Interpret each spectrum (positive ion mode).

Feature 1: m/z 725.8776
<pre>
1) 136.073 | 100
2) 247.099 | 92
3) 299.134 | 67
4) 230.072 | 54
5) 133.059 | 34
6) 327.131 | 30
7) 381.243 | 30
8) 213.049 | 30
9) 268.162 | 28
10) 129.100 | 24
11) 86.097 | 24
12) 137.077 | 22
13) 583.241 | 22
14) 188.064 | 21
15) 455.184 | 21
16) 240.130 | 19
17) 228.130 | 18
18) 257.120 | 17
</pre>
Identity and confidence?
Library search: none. Formula: undetermined. By mass alone: 86.097 C5H12N+. Elutes at 216 s.

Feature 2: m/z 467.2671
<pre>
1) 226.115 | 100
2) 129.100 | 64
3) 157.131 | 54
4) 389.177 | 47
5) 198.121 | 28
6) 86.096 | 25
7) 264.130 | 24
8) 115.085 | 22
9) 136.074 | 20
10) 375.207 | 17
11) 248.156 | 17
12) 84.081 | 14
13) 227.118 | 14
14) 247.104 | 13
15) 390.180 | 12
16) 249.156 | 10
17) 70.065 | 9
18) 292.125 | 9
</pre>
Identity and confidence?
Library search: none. Formula: undetermined. By mass alone: 86.096 C5H12N+, 84.081 C5H10N+, 70.065 C4H8N+. Elutes at 217 s.

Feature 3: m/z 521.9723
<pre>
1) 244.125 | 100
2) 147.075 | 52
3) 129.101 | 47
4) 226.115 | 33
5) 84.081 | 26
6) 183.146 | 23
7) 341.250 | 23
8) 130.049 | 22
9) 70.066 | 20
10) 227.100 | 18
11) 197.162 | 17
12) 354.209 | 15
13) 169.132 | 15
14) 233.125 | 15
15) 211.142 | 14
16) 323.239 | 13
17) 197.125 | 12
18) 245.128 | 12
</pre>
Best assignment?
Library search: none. Formula: undetermined. By mass alone: 84.081 C5H10N+, 70.066 C4H8N+. Elutes at 215 s.

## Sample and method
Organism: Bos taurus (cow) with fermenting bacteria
Instrument: maXis
Study design: Metabolite profiling of commercial and homemade yogurts, milk with yogurt culture, and organic milk from a food metabolomics class project. Samples differ by product type and brand, with a few runs of solvent blanks and standards.
Preparation in this study: Ethanol-water extraction (FoodOmics protocol); C18 reverse-phase UHPLC, Bruker maXis Impact HD, ESI positive, MS and MS/MS; sulfadimethoxine internal standard.
Sample: extract: ethanol-water (19:1); method: C18 reverse phase, positive ESI, maXis Impact; material: yogurt; brand: Kroger
Project: Sytem wide MS class 2018 Food group 4 milk yogurt
